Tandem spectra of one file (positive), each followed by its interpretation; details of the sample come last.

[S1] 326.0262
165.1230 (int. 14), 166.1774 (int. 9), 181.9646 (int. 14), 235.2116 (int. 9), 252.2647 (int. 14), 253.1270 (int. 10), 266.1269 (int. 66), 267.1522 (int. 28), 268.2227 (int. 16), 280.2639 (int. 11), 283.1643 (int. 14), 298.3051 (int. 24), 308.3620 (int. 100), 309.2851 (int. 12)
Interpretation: No confident formula. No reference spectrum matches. RT = 5272 s

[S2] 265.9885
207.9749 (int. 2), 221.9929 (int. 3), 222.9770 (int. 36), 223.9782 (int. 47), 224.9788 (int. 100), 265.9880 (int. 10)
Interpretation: Reads as inorganic or metal-containing ion. Estimated probability 0.80. RT = 5297 s

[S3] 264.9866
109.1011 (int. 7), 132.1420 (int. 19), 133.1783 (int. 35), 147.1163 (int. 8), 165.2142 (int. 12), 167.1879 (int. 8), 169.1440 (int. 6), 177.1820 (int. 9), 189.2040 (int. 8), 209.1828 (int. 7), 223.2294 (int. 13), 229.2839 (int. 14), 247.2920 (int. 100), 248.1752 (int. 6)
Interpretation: No confident formula. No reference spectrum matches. RT = 5300 s

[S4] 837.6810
146.9818 (int. 13) C2H5NaO4P+, 184.0730 (int. 6), 614.6221 (int. 3), 632.6351 (int. 3), 654.6146 (int. 100), 778.6071 (int. 33) C44H86NNaO6P+, 837.6796 (int. 2) precursor
Interpretation: Probably SM 42:1;O2, C47H95N2O6P, as [M+Na]+. Estimated probability 0.83. RT = 5308 s

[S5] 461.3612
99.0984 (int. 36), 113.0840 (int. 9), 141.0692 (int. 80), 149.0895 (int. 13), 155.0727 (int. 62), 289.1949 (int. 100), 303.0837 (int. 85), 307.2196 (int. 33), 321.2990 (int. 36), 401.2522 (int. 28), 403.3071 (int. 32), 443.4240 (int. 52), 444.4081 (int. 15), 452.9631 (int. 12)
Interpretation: Tentative composition C29H49O4+. A better scan would help confirm this. Much of the strong signal is not assigned to this ion. RT = 5353 s

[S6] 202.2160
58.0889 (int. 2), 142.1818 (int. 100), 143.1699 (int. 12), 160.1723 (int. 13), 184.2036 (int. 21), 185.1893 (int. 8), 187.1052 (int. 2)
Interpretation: Tentative composition C12H28NO+. Much of the strong signal is not assigned to this ion. RT = 5366 s

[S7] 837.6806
146.9817 (int. 11) C2H5NaO4P+, 184.0731 (int. 6), 614.6210 (int. 2), 632.6329 (int. 2), 654.6143 (int. 100), 778.6068 (int. 40) C44H86NNaO6P+, 837.6862 (int. 3) precursor
Interpretation: Probably SM 42:1;O2, C47H95N2O6P, as [M+Na]+. Estimated probability 0.83. RT = 5370 s

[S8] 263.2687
132.1383 (int. 100) C7H18NO+, 138.0008 (int. 2), 146.1536 (int. 2), 166.9563 (int. 1), 179.0274 (int. 2), 204.9722 (int. 2), 205.0059 (int. 4), 205.9750 (int. 1), 220.9755 (int. 6), 222.9767 (int. 18), 245.2272 (int. 2)
Interpretation: Tentative composition C14H35N2O2+. Estimated probability 0.81. RT = 5403 s

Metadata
Species: Papio anubis
Mass spectrometer: LTQ Orbitrap Velos (Thermo Scientific)
Run details: material: fetal cardiac tissue
Study: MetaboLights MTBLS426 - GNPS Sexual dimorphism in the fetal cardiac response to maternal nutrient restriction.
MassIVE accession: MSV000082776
